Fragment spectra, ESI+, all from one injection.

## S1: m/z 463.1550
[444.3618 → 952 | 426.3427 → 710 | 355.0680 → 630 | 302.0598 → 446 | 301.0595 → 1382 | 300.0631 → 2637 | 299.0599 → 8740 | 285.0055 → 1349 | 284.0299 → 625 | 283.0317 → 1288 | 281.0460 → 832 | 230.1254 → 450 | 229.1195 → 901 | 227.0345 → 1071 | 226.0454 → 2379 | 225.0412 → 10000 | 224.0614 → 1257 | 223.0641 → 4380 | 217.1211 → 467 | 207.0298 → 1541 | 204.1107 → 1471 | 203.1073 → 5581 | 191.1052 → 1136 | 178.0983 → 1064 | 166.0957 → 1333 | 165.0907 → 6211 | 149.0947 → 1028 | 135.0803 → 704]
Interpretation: Reads as siloxane background ion. (p = 0.95). Retention time: 8.4 min.

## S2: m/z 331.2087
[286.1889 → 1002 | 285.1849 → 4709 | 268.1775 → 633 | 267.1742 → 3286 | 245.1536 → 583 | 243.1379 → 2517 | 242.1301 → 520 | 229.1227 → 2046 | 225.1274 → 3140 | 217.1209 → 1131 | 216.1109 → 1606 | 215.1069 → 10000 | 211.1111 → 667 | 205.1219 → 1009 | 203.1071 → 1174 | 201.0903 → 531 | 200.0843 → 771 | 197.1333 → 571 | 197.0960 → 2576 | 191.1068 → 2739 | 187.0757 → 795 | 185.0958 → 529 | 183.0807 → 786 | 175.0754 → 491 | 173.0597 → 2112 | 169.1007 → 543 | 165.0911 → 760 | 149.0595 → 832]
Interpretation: Ion formula probably C17H31O6+. This spectrum alone may not be enough to confirm it. Much of the strong signal is not assigned to this ion. Retention time: 5.0 min.

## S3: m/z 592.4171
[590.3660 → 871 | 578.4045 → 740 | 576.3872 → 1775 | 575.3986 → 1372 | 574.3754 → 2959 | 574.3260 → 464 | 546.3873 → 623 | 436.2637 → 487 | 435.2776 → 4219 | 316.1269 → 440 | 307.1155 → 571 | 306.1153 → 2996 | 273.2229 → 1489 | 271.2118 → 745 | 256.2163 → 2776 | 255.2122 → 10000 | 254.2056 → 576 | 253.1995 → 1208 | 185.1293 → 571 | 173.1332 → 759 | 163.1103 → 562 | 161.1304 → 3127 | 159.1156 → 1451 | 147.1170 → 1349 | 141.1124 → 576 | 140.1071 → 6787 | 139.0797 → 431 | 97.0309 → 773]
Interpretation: Ion formula probably C34H58NO7+. This spectrum alone may not be enough to confirm it. (p = 0.61). Retention time: 2.2 min.
Candidates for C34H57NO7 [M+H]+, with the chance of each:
  0.10 CC1CCC2(OC3CC4C5CCC6CC(OC7OC(CO)C(O)C(O)C7O)CCC6(C)C5CCC4(C)C3C2C)N(C)C1 (in silico)
  0.90 none of these
Peak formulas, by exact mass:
  140.1071 C8H14NO+
  147.1170 C11H15+
  159.1156 C12H15+
  161.1304 C12H17+
  163.1103 C11H15O+
  173.1332 C13H17+
  255.2122 C19H27+
  273.2229 C19H29O+
  307.1155 C16H19O6+
  435.2776 C25H39O6+
  575.3986 C34H55O7+ (loss of NH3)
  576.3872 C33H54NO7+ (loss of CH4)
  578.4045 C33H56NO7+ (loss of CH2)

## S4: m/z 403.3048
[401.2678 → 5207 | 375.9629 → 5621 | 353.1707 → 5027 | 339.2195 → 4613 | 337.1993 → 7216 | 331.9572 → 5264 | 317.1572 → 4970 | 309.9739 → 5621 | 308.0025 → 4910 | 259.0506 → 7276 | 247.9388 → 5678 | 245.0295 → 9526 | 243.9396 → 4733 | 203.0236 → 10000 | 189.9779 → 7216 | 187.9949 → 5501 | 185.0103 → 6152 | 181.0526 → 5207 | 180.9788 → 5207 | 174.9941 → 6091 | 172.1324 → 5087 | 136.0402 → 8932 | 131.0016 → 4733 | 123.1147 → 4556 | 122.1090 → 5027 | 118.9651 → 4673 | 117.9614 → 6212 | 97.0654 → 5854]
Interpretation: Ion formula probably C22H43O6+. A better scan would help confirm this. Retention time: 9.2 min.

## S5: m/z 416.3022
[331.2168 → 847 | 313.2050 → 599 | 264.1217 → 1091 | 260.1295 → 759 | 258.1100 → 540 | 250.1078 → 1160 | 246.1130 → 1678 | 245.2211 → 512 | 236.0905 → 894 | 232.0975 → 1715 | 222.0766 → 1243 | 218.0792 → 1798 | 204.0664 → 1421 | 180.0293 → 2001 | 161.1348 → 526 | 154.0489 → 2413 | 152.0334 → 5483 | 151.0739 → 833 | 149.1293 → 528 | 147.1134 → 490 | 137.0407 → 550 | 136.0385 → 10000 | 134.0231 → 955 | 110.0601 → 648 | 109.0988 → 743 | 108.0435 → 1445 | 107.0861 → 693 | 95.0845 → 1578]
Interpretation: Ion formula probably C22H42NO6+. This spectrum alone may not be enough to confirm it. (p = 0.55). Retention time: 8.9 min.
Peak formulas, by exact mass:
  95.0845 C7H11+
  107.0861 C8H11+
  151.0739 C9H11O2+
  152.0334 C7H6NO3+
  154.0489 C7H8NO3+

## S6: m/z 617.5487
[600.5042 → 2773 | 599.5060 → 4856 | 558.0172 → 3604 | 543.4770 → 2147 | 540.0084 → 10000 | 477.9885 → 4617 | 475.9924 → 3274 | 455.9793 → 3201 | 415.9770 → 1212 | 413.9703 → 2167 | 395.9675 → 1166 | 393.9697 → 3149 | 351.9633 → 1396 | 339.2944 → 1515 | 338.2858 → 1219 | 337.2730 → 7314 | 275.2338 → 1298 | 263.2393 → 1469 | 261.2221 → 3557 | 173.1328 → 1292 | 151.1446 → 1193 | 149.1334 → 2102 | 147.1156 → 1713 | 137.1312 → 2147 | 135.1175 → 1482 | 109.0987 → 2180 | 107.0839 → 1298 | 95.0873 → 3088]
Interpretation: Ion formula probably C40H73O4+. Much of the strong signal is not assigned to this ion. Retention time: 14.0 min.

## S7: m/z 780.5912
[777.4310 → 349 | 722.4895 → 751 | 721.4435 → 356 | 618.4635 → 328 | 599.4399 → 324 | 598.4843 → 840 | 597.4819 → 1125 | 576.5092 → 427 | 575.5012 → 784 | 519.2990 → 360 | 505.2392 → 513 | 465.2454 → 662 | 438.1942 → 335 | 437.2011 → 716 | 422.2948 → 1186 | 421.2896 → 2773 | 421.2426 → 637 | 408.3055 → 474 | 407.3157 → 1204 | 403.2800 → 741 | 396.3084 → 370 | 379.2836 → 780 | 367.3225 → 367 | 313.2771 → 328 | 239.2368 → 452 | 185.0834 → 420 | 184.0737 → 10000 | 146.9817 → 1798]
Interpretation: Ion C45H83NO7P+, likely [M+H]+ of C45H82NO7P; structure open. (p = 0.74). Retention time: 10.0 min.
Peak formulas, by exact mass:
  239.2368 C16H31O+
  379.2836 C23H39O4+
  407.3157 C25H43O4+
  576.5092 C33H71NO4P+

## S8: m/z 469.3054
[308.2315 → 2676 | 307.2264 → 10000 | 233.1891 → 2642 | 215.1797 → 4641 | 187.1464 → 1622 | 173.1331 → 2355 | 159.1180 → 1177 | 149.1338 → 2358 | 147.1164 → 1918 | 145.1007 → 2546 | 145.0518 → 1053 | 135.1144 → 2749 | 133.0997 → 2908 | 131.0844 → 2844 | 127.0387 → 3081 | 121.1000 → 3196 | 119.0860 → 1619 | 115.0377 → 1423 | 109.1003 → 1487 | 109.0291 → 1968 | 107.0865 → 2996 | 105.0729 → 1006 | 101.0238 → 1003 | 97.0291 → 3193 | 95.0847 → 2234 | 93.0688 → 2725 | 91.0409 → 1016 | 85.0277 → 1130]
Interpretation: Ion formula probably C28H41N2O4+. (p = 0.56). Retention time: 4.2 min.
Peak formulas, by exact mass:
  85.0277 C4H5O2+
  93.0688 C7H9+
  95.0847 C7H11+
  97.0291 C5H5O2+
  101.0238 C4H5O3+
  107.0865 C8H11+
  109.0291 C6H5O2+
  109.1003 C8H13+
  115.0377 C5H7O3+
  119.0860 C9H11+
  121.1000 C9H13+
  127.0387 C6H7O3+
  131.0844 C10H11+
  133.0997 C10H13+
  135.1144 C5H15N2O2+
  145.1007 C11H13+
  147.1164 C11H15+
  149.1338 C11H17+
  159.1180 C12H15+
  173.1331 C13H17+
  187.1464 C14H19+
  215.1797 C16H23+
  233.1891 C16H25O+
  307.2264 C19H31O3+

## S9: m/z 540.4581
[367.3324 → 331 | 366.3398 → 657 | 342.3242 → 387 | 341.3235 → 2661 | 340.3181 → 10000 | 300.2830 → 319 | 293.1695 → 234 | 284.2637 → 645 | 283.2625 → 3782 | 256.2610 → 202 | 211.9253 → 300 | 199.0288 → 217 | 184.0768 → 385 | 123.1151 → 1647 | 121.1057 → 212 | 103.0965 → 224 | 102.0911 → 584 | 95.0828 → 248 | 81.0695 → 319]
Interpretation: Ion formula probably C32H62NO5+. (p = 0.51). Retention time: 7.8 min.
Peak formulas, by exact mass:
  123.1151 C9H15+
  283.2625 C18H35O2+
  340.3181 C21H42NO2+
  366.3398 C23H44NO2+

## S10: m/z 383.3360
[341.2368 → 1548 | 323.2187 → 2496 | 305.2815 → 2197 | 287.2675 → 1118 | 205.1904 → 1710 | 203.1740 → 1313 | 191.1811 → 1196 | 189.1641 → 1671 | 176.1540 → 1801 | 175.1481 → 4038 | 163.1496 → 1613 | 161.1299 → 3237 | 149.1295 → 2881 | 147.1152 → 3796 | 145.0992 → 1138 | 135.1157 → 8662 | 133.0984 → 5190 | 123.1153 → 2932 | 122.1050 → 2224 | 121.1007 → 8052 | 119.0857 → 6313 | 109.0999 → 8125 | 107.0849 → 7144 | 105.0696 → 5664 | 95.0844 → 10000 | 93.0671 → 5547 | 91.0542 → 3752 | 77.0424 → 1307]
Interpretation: Ion formula probably C27H43O+. (p = 0.67). Retention time: 8.6 min.
Peak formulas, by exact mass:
  91.0542 C7H7+
  95.0844 C7H11+
  105.0696 C8H9+
  107.0849 C8H11+
  109.0999 C8H13+
  119.0857 C9H11+
  121.1007 C9H13+
  123.1153 C9H15+
  135.1157 C10H15+
  145.0992 C11H13+
  147.1152 C11H15+
  163.1496 C12H19+
  175.1481 C13H19+
  189.1641 C14H21+
  191.1811 C14H23+
  305.2815 C21H37O+ (loss of C6H6)

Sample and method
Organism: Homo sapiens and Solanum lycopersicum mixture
MS platform: maXis
Run details: extract: 70/30 methanol/water, SPE Oasis HLB; serum percent: 0; material: mixture of human serum (NIST SRM 1950), human fecal extracts and tomato seedling extract
Data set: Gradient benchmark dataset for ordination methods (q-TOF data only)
